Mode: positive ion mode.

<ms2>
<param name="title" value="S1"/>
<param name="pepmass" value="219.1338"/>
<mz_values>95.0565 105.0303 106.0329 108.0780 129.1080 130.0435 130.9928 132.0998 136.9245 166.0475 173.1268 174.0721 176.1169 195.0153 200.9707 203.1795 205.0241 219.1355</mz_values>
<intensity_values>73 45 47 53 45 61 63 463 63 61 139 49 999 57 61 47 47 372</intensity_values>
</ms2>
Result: Ion formula C9H19N2O4+; adduct and structure open. A better scan would help confirm this. Observed at 0.8 min.

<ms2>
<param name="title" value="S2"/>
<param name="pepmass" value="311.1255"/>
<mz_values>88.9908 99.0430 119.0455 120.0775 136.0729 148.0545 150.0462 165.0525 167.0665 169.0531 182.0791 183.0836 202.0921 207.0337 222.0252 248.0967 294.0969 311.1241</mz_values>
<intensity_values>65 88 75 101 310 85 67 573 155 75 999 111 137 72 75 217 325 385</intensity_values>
<label>"" "C5H7O2+" "C3H7N2O3+" "" "" "" "" "C9H9O3+ (*C(Cc1ccc(O)cc1)C(=O)O)" "C4H11N2O5+" "" "C9H12NO3+ (*NC(Cc1ccc(O)cc1)C(=O)O)" "" "" "" "" "" "C14H16NO6+" "C14H19N2O6+ precursor"</label>
</ms2>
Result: Likely Glutamyltyrosine, NC(CCC(=O)NC(Cc1ccc(O)cc1)C(=O)O)C(=O)O (C14H18N2O6, [M+H]+). Observed at 0.8 min.
Chance of each structure for C14H18N2O6 [M+H]+: Glutamyltyrosine, NC(CCC(=O)NC(Cc1ccc(O)cc1)C(=O)O)C(=O)O (0.79); something else (0.21)

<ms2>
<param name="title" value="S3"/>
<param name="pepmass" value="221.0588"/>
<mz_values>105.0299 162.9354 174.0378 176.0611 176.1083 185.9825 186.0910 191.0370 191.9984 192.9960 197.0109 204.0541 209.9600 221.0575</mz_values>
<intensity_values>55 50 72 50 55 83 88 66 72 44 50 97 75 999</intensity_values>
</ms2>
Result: Ion formula C10H10ClN4+; adduct and structure open. A better scan would help confirm this. Observed at 1.4 min.

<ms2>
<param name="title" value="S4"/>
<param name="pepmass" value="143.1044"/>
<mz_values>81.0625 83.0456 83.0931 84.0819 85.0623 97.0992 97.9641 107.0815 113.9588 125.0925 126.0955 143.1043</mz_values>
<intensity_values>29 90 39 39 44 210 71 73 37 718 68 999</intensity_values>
<label>"" "C3H8NaO+" "" "" "" "" "" "" "" "C6H14NaO+" "" "C6H16NaO2+ precursor"</label>
</ms2>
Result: Tentative composition C6H16NaO2+. This ion alone may not settle the call. Observed at 1.4 min.

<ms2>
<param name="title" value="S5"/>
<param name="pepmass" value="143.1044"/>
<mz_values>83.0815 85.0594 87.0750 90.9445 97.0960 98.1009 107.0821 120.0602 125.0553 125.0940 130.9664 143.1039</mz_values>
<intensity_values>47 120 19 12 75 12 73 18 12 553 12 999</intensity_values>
<label>"" "" "" "" "" "" "" "" "" "C6H14NaO+" "" "C6H16NaO2+ precursor"</label>
</ms2>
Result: Tentative composition C6H16NaO2+. This ion alone may not settle the call. Observed at 1.5 min.

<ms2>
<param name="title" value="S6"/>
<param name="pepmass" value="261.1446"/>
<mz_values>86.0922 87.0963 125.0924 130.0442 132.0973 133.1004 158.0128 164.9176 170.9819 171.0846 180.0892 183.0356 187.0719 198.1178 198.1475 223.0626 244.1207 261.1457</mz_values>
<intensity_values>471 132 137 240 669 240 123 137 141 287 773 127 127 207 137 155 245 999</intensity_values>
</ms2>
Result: Tentative composition C11H21N2O5+. Observed at 1.5 min.

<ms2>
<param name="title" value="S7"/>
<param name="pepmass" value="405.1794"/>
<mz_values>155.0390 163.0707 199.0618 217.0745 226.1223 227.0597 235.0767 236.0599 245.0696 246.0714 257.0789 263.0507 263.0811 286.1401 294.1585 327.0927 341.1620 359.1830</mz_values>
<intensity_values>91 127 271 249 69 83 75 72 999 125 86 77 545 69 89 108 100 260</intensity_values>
<label>"" "C5H11N2O4+" "" "C15H9N2+" "C15H16NO+" "" "C16H11O2+" "" "C16H9N2O+" "" "C15H13O4+" "" "C16H11N2O2+" "C17H20NO3+" "" "" "C23H21N2O+" ""</label>
</ms2>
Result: Tentative composition C24H25N2O4+. A better scan would help confirm this. Observed at 1.5 min.

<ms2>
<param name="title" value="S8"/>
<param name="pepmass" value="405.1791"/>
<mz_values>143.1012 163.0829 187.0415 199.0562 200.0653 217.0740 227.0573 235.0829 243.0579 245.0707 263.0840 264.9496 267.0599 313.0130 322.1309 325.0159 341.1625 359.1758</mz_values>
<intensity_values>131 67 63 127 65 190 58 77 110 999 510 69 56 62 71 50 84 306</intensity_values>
<label>"" "" "" "" "" "C15H9N2+" "" "" "" "C16H9N2O+" "C21H11+" "" "" "" "" "" "C23H21N2O+" "C23H23N2O2+"</label>
</ms2>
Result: Tentative composition C24H25N2O4+. A better scan would help confirm this. Observed at 1.5 min.

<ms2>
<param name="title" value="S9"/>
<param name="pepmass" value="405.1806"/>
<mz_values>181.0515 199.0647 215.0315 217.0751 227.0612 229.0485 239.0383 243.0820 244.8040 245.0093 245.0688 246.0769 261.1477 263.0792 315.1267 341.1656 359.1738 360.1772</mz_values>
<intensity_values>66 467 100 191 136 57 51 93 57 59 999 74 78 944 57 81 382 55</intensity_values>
<label>"" "" "C12H7O4+" "C15H9N2+" "" "C13H9O4+" "" "" "" "" "C16H9N2O+" "C13H12NO4+" "C16H21O3+" "C16H11N2O2+" "" "C23H21N2O+" "C23H23N2O2+" ""</label>
</ms2>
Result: Tentative composition C24H25N2O4+. A better scan would help confirm this. Observed at 1.5 min.

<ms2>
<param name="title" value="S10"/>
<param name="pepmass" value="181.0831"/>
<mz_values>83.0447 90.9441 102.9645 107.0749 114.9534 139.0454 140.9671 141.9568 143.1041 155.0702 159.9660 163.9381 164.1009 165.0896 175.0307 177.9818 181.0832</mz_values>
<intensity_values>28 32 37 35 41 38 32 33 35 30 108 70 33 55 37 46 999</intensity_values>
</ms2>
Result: Likely inorganic or metal-containing ion. A better scan would help confirm this. Observed at 1.7 min.

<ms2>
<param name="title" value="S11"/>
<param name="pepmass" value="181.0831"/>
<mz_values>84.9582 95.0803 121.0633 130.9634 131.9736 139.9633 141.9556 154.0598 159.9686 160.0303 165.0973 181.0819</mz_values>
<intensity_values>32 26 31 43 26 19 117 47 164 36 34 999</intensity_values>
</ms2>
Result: Likely inorganic or metal-containing ion. A better scan would help confirm this. Observed at 1.7 min.

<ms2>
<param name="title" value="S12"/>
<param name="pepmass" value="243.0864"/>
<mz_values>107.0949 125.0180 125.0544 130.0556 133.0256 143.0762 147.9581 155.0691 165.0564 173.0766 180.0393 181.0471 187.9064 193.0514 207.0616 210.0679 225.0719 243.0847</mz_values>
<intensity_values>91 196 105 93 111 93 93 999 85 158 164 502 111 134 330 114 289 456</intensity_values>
<label>"" "" "" "" "" "" "" "C8H11O3+" "" "" "" "C9H9O4+" "" "" "" "" "" "C11H15O6+ precursor"</label>
</ms2>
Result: Tentative composition C11H15O6+. Observed at 1.9 min.
Chance of each structure for C11H14O6 [M+H]+: 2,3-dihydroxy-1-(4-hydroxy-3,5-dimethoxyphenyl)propan-1-one, COc1cc(C(=O)C(O)CO)cc(OC)c1O (0.21); 2-hydroxyethyl 3-ethyl-2,4,6-trihydroxybenzoate, CCc1c(O)cc(O)c(C(=O)OCCO)c1O (0.08); COc1cc(C(=O)C(O)CO)cc(CO)c1O (0.08); something else (0.63)

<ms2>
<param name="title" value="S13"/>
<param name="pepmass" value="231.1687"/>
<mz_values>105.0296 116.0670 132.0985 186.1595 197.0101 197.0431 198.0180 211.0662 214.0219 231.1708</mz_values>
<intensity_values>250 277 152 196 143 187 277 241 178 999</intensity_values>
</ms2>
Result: Tentative composition C11H23N2O3+. A better scan would help confirm this. Much of the strong signal is not assigned to this ion. Observed at 1.9 min.

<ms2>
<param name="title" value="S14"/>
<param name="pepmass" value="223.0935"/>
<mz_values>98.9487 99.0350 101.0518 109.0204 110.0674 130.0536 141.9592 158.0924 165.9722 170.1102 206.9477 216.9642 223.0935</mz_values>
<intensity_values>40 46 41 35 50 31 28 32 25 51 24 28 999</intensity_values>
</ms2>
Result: Tentative composition C10H16NaO4+. A better scan would help confirm this. Observed at 2.1 min.

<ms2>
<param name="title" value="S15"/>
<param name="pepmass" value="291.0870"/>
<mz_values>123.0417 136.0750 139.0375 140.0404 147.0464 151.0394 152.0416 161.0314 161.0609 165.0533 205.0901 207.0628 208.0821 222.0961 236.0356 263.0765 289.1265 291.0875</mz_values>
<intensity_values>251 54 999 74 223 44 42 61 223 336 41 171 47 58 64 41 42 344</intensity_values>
<label>"" "" "C7H7O3+" "" "" "C8H7O3+" "" "" "" "C9H9O3+" "" "C11H11O4+" "" "" "" "" "" "C15H15O6+ precursor"</label>
</ms2>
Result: Likely formula C15H14O6 ([M+H]+, ion C15H15O6+). A better scan would help confirm this. Observed at 2.1 min.
Chance of each structure for C15H14O6 [M+H]+: epicatechin, Oc1cc(O)c2c(c1)OC(c1ccc(O)c(O)c1)C(O)C2 (0.24); 3`,4,4`,5,7-Pentahydroxyflavan, Oc1cc(O)c2c(c1)OC(c1ccc(O)c(O)c1)CC2O (0.05); something else (0.71)

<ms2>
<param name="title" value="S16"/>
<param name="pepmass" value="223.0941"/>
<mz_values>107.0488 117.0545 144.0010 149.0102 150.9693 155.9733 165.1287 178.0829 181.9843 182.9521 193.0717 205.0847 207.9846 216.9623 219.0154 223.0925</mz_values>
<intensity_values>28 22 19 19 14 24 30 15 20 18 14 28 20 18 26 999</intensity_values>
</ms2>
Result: Ion formula C10H16NaO4+; adduct and structure open. A better scan would help confirm this. Observed at 2.1 min.

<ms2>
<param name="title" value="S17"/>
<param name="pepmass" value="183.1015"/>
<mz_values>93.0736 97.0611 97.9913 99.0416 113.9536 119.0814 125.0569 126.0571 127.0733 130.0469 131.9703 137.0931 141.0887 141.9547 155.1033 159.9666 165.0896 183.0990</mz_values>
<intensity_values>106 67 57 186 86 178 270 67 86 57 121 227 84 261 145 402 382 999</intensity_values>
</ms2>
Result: Likely formula C10H14O3 ([M+H]+, ion C10H15O3+). Observed at 2.1 min.

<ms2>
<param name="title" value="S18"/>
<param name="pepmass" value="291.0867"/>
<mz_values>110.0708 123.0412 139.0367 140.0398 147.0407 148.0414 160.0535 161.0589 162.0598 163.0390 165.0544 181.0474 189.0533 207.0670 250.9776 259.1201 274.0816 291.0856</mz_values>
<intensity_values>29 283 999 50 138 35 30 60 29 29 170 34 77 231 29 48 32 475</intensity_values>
<label>"" "" "C7H7O3+" "" "" "" "" "C10H9O2+" "" "" "C9H9O3+" "" "C11H9O3+" "" "" "" "" "C15H15O6+ precursor"</label>
</ms2>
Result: Ion formula C15H15O6+; adduct and structure open. A better scan would help confirm this. Observed at 2.1 min.
Chance of each structure for C15H14O6 [M+H]+: epicatechin, Oc1cc(O)c2c(c1)OC(c1ccc(O)c(O)c1)C(O)C2 (0.24); something else (0.76)

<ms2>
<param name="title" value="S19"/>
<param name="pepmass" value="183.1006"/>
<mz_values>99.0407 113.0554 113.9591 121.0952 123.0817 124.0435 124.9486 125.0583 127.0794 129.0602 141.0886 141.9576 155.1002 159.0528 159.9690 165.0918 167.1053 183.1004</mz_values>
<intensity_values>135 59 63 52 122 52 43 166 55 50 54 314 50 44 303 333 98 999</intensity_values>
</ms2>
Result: Tentative composition C10H15O3+. Observed at 2.1 min.

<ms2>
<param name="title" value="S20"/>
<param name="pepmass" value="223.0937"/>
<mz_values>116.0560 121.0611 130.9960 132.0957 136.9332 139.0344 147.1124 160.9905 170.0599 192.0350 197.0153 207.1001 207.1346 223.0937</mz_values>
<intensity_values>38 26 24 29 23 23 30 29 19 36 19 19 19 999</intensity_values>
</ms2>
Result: Tentative composition C10H16NaO4+. A better scan would help confirm this. Observed at 2.1 min.

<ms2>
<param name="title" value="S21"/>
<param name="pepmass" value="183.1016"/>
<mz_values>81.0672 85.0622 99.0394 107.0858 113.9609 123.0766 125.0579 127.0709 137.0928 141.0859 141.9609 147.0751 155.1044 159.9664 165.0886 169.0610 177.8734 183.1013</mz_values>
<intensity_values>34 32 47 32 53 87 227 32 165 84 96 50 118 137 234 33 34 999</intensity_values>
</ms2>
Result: Ion formula C10H15O3+; adduct and structure open. A better scan would help confirm this. Observed at 2.1 min.

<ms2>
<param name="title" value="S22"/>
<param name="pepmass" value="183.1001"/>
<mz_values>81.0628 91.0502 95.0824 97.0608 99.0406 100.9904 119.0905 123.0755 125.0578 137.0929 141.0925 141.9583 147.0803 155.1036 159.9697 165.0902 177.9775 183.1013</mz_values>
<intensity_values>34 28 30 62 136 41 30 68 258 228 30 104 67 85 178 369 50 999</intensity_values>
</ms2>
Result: Tentative composition C10H15O3+. Observed at 2.1 min.

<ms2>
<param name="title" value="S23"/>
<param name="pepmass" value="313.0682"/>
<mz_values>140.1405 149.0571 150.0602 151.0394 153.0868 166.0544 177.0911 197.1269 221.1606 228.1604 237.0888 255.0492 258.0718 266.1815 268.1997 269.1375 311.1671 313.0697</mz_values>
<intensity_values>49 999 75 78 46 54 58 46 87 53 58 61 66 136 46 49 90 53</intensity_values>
<label>"" "C7H10NaO2+" "" "C8H7O3+" "" "" "C11H13O2+" "" "" "" "" "" "" "" "" "" "" "C15H14NaO6+ precursor"</label>
</ms2>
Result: [M+Na]+ of C15H14O6; a weak lead is epicatechin, Oc1cc(O)c2c(c1)OC(c1ccc(O)c(O)c1)C(O)C2 or something close to it. This ion alone may not settle the call. Observed at 2.1 min.

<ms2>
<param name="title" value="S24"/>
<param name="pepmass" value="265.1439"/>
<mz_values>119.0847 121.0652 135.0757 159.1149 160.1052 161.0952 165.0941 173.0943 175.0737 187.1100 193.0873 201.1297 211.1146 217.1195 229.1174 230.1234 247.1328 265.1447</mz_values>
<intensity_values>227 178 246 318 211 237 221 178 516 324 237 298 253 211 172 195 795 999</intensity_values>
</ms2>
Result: Ion formula C15H21O4+; adduct and structure open. Observed at 2.1 min.

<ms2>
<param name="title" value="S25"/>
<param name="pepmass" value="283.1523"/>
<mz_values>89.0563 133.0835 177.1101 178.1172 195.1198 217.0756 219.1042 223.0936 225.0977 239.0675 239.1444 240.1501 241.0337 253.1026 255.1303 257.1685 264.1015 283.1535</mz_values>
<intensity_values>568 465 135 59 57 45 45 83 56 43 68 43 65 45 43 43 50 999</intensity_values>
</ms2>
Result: Tentative composition C15H23O5+. A better scan would help confirm this. Observed at 2.2 min.

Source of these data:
Organism: Homo sapiens
Mass spectrometer: maXis
Run details: clinical group: healthy; material: skin
Project: DrugMetabolism
Accession: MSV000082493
